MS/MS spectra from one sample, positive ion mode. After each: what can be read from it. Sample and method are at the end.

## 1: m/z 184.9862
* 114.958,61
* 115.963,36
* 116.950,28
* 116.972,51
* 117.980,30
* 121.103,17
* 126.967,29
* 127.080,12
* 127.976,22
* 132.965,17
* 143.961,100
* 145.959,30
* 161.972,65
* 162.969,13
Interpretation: Likely inorganic or metal-containing ion. Retention 592 s.

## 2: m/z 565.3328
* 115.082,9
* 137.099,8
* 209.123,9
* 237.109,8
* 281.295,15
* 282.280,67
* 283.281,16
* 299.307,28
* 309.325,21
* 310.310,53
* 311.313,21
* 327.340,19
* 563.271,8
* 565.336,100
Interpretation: No confident formula. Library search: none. Retention 592 s.

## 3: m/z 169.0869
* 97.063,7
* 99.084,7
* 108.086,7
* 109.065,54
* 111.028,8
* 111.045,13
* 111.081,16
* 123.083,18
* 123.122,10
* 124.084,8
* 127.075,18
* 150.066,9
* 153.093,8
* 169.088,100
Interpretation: Tentative composition C9H13O3+. Retention 592 s.
Fragment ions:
  109.065: C7H9O+ (loss of C2H4O2)
  111.045: C6H7O2+ (loss of C3H6O)
  111.081: C7H11O+ (loss of C2H2O2)
  127.075: C7H11O2+ (loss of C2H2O)
  169.088: precursor

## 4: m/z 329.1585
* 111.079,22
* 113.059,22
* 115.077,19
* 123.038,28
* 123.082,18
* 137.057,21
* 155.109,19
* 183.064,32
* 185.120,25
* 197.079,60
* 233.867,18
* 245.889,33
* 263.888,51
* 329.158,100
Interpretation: Tentative composition C14H26NaO7+. Another ion of the same compound would help confirm this. Some main peaks are unassigned, so the spectrum may be mixed. Retention 595 s.

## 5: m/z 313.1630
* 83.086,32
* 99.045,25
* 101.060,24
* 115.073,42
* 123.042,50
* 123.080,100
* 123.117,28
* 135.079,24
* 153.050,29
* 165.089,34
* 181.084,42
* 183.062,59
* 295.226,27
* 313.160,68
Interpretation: By mass alone: 123.117 C9H15+, 99.045 C5H7O2+, 83.086 C6H11+. No confident formula. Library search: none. Retention 596 s.

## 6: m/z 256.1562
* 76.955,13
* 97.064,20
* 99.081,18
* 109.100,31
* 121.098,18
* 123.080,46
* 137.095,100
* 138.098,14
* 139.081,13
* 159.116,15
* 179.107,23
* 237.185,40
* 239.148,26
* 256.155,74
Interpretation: Tentative composition C13H22NO4+. This scan alone may not settle the call. Retention 592 s.

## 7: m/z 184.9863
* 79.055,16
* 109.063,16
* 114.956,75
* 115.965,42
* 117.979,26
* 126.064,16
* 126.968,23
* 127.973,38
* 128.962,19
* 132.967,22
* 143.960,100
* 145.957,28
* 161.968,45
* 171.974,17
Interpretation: Likely inorganic or metal-containing ion. Retention 594 s.

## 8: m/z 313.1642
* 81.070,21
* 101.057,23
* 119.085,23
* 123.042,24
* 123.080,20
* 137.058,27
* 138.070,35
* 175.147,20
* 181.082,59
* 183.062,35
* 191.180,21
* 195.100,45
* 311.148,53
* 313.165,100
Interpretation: Tentative composition C16H25O6+. This scan alone may not settle the call. Some main peaks are unassigned, so the spectrum may be mixed. Retention 594 s.

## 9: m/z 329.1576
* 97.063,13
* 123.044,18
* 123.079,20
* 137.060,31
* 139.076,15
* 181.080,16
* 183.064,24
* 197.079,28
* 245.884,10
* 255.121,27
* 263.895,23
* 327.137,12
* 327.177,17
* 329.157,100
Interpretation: Tentative composition C14H26NaO7+. Another ion of the same compound would help confirm this. Retention 599 s.

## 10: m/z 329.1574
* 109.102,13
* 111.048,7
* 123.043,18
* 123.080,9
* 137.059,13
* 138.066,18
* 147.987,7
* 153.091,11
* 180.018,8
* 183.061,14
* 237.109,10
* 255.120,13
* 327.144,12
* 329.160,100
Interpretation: Tentative composition C14H26NaO7+. Another ion of the same compound would help confirm this. Retention 600 s.

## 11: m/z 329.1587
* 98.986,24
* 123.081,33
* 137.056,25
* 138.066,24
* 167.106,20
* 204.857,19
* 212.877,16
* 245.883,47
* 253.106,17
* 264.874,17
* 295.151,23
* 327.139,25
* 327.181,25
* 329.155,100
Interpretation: Neutral losses: C6H10O5 to 167.106. By mass alone: 123.081 C8H11O+. No confident formula. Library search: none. Retention 598 s.

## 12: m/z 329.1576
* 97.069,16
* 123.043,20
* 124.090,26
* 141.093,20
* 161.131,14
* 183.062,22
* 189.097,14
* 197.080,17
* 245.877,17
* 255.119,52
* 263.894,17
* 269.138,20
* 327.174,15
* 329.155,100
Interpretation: No confident formula. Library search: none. Retention 598 s.

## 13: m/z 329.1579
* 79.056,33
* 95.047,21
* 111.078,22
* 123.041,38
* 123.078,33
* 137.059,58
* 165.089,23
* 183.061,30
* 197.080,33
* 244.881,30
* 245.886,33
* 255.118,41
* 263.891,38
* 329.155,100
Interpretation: No confident formula. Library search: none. Retention 593 s.

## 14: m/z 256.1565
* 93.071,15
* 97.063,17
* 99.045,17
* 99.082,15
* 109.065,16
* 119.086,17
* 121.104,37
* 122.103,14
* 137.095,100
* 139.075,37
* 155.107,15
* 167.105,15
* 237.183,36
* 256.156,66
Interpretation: Tentative composition C13H22NO4+. This scan alone may not settle the call. Retention 594 s.

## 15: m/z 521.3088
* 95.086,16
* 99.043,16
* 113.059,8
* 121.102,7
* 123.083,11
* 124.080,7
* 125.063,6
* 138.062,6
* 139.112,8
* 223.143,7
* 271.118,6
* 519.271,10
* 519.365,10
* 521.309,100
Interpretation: By mass alone: 121.102 C9H13+, 95.086 C7H11+. No confident formula. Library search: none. Retention 591 s.

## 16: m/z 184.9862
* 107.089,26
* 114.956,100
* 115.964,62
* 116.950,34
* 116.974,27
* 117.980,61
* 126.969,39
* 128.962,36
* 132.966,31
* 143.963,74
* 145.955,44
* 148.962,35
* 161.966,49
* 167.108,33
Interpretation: Likely inorganic or metal-containing ion. Retention 593 s.

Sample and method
Species: Eggerthella lenta
Acquired on: maXis
Preparation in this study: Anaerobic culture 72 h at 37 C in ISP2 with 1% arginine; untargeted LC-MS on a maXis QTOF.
Sample: medium: ISP2 with 1% arginine; strain: 22C; setting: anaerobic, 37 C; method: maXis; time: 72 h
Dataset: UCSF E lenta cultures of 30 isolates
Keywords: culture
